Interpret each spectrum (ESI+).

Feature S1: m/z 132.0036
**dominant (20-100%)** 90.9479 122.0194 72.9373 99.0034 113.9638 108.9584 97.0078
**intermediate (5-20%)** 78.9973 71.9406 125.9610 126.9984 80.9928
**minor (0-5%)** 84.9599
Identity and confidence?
Reads as inorganic or metal-containing ion. Estimated probability 0.80. Elutes at 1.1 min.

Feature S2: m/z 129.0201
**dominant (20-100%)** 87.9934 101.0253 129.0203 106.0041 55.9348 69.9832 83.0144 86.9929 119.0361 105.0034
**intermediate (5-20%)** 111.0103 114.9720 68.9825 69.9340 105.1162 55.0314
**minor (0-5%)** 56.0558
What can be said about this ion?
Losses from the precursor: H2O to 111.0103, CO to 101.0253, CH2O2 to 83.0144. Elutes at 1.1 min.

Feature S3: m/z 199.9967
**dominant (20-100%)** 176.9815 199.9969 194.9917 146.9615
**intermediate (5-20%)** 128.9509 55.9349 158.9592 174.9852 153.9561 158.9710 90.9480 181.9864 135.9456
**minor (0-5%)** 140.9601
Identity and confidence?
Reads as inorganic or metal-containing ion. Estimated probability 0.80. Elutes at 1.1 min.

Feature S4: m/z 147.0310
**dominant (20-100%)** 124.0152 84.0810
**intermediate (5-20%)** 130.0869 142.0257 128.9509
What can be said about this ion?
Not annotated. Elutes at 1.2 min.

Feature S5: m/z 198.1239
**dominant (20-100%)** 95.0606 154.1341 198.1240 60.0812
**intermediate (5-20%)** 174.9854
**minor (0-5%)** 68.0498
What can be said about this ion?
[M+H]+ of C9H15N3O2, probably Hercynine, C[N+](C)(C)C(Cc1cnc[nH]1)C(=O)[O-]. Estimated probability 0.71. Elutes at 1.2 min.
Candidates for C9H15N3O2 [M+H]+, with the chance of each: Hercynine, C[N+](C)(C)C(Cc1cnc[nH]1)C(=O)[O-] (71%); not listed (29%)
Fragment ions: 60.0812 C3H10N+ protonated trimethylamine; 68.0498 C4H6N+; 95.0606 C5H7N2+; 154.1341 C8H16N3+ (loss of CO2); 198.1240 C9H16N3O2+ (precursor)

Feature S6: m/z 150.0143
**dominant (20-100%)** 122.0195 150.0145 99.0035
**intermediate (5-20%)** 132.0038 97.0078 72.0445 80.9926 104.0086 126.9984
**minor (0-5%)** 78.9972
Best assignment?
Losses from the precursor: H2O to 132.0038, CO to 122.0195. Elutes at 1.3 min.

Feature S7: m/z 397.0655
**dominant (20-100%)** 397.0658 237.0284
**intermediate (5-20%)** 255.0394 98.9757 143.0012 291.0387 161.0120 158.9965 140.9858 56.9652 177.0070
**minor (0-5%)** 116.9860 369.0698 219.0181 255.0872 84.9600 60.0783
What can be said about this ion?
Probably not a sample metabolite as such: calcium adduct ion, CaC12H21O12+. Estimated probability 0.77. Elutes at 1.3 min.

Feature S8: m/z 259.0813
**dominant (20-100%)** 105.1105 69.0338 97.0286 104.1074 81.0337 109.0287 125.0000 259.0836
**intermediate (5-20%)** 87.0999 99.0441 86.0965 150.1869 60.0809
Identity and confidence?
The ion is C11H15O7+. A better scan would help confirm this. Estimated probability 0.96. Elutes at 1.3 min.
Fragment ions: 69.0338 C4H5O+; 81.0337 C5H5O+; 97.0286 C5H5O2+; 99.0441 C5H7O2+; 109.0287 C6H5O2+; 259.0836 C11H15O7+ (precursor)

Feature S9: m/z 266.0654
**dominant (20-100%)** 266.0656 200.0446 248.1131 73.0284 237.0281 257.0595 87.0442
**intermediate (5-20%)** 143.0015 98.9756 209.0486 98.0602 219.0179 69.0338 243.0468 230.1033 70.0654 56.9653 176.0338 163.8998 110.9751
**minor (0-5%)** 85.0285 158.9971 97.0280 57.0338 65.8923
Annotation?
Small ions: 98.0602 C5H8NO+, 87.0442 C4H7O2+, 85.0285 C4H5O2+, 73.0284 C3H5O2+, 70.0654 C4H8N+, 69.0338 C4H5O+. Elutes at 1.3 min.

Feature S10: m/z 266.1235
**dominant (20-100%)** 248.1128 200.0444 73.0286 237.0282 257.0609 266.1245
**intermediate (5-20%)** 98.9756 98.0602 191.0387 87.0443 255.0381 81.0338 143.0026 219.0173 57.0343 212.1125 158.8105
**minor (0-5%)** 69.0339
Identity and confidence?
Likely formula C10H19NO7 ([M+H]+, ion C10H20NO7+). Elutes at 1.3 min.

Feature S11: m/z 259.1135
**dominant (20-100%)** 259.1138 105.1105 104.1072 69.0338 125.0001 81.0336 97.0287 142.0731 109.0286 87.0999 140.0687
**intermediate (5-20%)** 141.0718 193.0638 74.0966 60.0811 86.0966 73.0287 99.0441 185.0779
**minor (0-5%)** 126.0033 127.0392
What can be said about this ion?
The ion is C8H21NO6P+. Class: Glycerophospholipids. What was isolated is the M+1 isotope of that ion. Estimated probability 0.97. Elutes at 1.4 min.

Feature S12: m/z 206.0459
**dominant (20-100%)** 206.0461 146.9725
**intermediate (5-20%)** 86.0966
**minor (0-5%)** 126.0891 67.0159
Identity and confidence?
[M+Na]+ of C5H13NO4S, probably choline sulfate, C[N+](C)(C)CCOS(=O)(=O)[O-]. Estimated probability 0.80. Elutes at 1.4 min.
Candidates for C5H13NO4S [M+Na]+, with the chance of each: choline sulfate, C[N+](C)(C)CCOS(=O)(=O)[O-] (80%); not listed (20%)
Fragment ions: 67.0159 C2H4NaO+; 86.0966 C5H12N+; 126.0891 C5H13NNaO+ (piece *OCC[N+](C)(C)C); 146.9725 C2H4NaO4S+ (loss of C3H9N); 206.0461 C5H13NNaO4S+ (precursor)

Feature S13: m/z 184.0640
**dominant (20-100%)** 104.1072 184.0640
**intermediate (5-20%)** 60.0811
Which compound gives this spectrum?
[M+H]+ of C5H13NO4S, probably choline sulfate, C[N+](C)(C)CCOS(=O)(=O)[O-]. Estimated probability 0.82. Elutes at 1.4 min.
Candidates for C5H13NO4S [M+H]+, with the chance of each: choline sulfate, C[N+](C)(C)CCOS(=O)(=O)[O-] (82%); not listed (18%)
Fragment ions: 60.0811 C3H10N+ protonated trimethylamine; 104.1072 C5H14NO+ choline; 184.0640 C5H14NO4S+ (precursor)

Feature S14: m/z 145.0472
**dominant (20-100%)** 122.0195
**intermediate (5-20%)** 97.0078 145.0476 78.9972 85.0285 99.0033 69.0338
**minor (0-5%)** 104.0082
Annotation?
The ion is C4H10NaO4+. Much of the strong signal is not assigned to this ion. Elutes at 1.4 min.

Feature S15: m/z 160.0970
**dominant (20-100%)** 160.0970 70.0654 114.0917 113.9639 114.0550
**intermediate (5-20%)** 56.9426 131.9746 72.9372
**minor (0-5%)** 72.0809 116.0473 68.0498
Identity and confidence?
Likely formula C7H13NO3 ([M+H]+, ion C7H14NO3+). Estimated probability 0.90. Elutes at 1.4 min.
Candidates for C7H13NO3 [M+H]+, with the chance of each: Medicanine, O=C(O)C1CCN1CCCO (42%); 1-(2-hydroxyethyl)pyrrolidine-2-carboxylic acid, O=C(O)C1CCCN1CCO (6%); 1-(1-hydroxyethyl)pyrrolidine-2-carboxylic acid, CC(O)N1CCCC1C(=O)O (5%); not listed (47%)
Fragment ions: 68.0498 C4H6N+ (loss of C3H8O3); 70.0654 C4H8N+ (loss of C3H6O3); 72.0809 C4H10N+ (loss of C3H4O3); 114.0550 C5H8NO2+ (loss of C2H6O); 114.0917 C6H12NO+ (loss of CH2O2); 160.0970 C7H14NO3+ (precursor)

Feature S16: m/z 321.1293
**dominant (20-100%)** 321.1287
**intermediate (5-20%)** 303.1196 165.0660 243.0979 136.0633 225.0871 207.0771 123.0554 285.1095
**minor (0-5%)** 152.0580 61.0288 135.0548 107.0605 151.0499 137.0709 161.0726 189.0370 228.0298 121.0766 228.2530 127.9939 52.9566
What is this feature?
Tentative composition C12H21N2O8+. Estimated probability 0.78. Elutes at 1.5 min.
Candidates for C12H20N2O8 [M+H]+, with the chance of each: Fructosazine, OCC(O)C(O)C(O)c1cnc(C(O)C(O)C(O)CO)cn1 (48%); 5-N-Acetyl-7-N-formyl-pseudaminic acid, CC(=O)NC1C(O)CC(O)(C(=O)O)OC1C(NC=O)C(C)O (6%); CC(=O)NC(C(C)O)C1OC(O)(C(=O)O)CC(O)C1NC=O (4%); not listed (42%)
Fragment ions: 61.0288 C2H5O2+; 107.0605 C6H7N2+; 121.0766 C7H9N2+; 123.0554 C6H7N2O+; 135.0548 C7H7N2O+; 136.0633 C7H8N2O+•; 137.0709 C7H9N2O+; 151.0499 C7H7N2O2+; 152.0580 C7H8N2O2+•; 165.0660 C8H9N2O2+; 207.0771 C10H11N2O3+; 225.0871 C10H13N2O4+ (loss of C2H8O4); 243.0979 C10H15N2O5+ (loss of C2H6O3); 285.1095 C12H17N2O6+ (loss of 2 H2O); 303.1196 C12H19N2O7+ (loss of H2O); 321.1287 C12H21N2O8+ (precursor)

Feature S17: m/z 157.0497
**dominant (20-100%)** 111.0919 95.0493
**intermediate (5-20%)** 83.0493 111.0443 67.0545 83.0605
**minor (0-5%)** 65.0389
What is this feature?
The ion is C7H9O4+. Possibly formed in the source. Elutes at 1.5 min.

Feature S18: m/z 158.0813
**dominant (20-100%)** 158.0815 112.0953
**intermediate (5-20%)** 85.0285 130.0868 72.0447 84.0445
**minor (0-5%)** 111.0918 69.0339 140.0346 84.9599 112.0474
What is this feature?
The ion is C7H12NO3+. A better scan would help confirm this. Estimated probability 0.97. Elutes at 1.5 min.
Candidates for C7H11NO3 [M+H]+, with the chance of each: N-ethyl-5-oxooxolane-2-carboxamide, CCNC(=O)C1CCC(=O)O1 (16%); not listed (84%)
Fragment ions: 69.0339 C4H5O+ (loss of C3H7NO2); 72.0447 C3H6NO+ (loss of C4H6O2); 84.0445 C4H6NO+ (loss of C3H6O2); 85.0285 C4H5O2+ (loss of C3H7NO); 130.0868 C6H12NO2+ (loss of CO); 158.0815 C7H12NO3+ (precursor)

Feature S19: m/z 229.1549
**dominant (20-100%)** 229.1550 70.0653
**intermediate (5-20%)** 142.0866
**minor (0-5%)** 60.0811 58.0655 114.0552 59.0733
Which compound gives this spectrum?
Tentatively Tmap, CC(C(=O)N1CCCC1C(=O)[O-])[N+](C)(C)C or a related isomer (C11H21N2O3, [M]+). Estimated probability 0.51. Elutes at 1.5 min.
Candidates for C11H20N2O3 [M]+, with the chance of each: Tmap, CC(C(=O)N1CCCC1C(=O)[O-])[N+](C)(C)C (44%); not listed (56%)
Fragment ions: 58.0655 C3H8N+; 60.0811 C3H10N+; 70.0653 C4H8N+; 114.0552 C5H8NO2+; 142.0866 C7H12NO2+ (loss of C4H9NO); 229.1550 C11H21N2O3+ (precursor)

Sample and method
Organism or sample type: Camellia sinensis
Mass spectrometer: Thermo Q-Exactive Focus
Preparation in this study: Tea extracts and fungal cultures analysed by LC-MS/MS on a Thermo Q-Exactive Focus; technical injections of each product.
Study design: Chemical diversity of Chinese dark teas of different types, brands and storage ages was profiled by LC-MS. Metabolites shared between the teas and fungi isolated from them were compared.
Run details: factory: Sichuan Ya 'an Tea Factory Co. Ltd; material: dark tea leaves; treatment: Jin-jian tea; time: 1 years storage
Project: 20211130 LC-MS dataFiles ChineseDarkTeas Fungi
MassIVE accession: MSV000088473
